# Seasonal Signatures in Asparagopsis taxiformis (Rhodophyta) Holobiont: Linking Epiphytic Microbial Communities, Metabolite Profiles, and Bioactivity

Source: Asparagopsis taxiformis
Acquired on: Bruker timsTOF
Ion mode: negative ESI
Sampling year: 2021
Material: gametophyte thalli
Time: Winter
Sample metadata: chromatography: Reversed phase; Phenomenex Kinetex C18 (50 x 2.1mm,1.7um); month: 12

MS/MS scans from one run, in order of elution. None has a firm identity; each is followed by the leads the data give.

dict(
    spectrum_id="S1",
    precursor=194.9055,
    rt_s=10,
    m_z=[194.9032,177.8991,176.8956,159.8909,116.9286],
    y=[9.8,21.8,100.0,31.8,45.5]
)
Reads as inorganic or metal-containing ion.

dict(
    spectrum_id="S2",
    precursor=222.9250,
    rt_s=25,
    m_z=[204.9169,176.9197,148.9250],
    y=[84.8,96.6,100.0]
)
Reads as inorganic or metal-containing ion.

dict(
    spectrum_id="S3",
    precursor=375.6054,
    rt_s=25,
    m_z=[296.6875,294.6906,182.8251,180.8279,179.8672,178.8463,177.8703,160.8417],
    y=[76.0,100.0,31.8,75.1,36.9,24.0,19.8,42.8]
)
Reads as inorganic or metal-containing ion.

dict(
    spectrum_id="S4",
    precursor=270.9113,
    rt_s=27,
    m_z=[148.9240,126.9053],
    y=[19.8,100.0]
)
Reads as inorganic or metal-containing ion. A better scan would help confirm this.

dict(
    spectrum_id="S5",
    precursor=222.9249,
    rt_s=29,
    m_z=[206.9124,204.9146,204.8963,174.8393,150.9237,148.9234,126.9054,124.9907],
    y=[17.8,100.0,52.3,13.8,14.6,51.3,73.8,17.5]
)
Tentative composition C5H4BrO5-. A better scan would help confirm this. Much of the strong signal is not assigned to this ion.

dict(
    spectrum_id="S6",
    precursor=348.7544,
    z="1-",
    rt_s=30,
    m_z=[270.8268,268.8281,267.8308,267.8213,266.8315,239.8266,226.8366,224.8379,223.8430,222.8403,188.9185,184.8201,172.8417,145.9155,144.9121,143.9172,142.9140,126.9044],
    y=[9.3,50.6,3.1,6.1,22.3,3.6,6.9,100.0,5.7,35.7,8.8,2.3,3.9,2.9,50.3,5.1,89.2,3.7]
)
Reads as inorganic or metal-containing ion.

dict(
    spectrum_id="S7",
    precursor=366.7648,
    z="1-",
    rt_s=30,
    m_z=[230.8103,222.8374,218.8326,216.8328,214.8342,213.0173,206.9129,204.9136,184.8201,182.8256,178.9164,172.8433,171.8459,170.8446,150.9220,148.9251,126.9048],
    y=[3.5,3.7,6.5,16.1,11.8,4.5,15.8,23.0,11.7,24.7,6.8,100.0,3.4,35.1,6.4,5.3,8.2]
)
Reads as inorganic or metal-containing ion.

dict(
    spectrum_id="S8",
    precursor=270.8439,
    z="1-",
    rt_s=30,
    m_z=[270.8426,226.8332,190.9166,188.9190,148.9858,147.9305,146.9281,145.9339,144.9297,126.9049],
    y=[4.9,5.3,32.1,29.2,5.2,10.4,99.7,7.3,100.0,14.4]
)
Reads as inorganic or metal-containing ion.

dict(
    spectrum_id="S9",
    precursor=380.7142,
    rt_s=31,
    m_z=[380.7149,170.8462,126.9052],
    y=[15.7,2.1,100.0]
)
Reads as inorganic or metal-containing ion. A better scan would help confirm this.

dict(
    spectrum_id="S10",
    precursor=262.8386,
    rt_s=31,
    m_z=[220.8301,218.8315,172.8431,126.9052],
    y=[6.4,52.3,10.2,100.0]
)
Reads as inorganic or metal-containing ion.

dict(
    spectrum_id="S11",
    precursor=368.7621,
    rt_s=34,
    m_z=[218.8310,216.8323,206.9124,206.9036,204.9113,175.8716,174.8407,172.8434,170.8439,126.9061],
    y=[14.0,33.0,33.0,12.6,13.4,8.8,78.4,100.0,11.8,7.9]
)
Reads as inorganic or metal-containing ion.

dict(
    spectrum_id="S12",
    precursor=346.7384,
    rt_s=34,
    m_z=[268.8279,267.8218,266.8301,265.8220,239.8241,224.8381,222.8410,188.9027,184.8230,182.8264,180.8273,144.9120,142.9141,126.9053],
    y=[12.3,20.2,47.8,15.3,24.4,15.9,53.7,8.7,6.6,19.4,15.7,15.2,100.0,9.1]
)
Reads as inorganic or metal-containing ion. The spectrum may be mixed.

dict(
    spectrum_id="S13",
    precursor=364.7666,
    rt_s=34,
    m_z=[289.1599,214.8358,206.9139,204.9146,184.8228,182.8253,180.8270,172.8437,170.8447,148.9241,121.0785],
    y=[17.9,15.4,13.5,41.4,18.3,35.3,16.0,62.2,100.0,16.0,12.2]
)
Reads as inorganic or metal-containing ion.

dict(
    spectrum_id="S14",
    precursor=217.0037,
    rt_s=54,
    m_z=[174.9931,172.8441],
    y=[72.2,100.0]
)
Reads as inorganic or metal-containing ion. A better scan would help confirm this.

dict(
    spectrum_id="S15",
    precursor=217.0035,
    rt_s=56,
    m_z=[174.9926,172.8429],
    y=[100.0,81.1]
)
Reads as inorganic or metal-containing ion. A better scan would help confirm this.
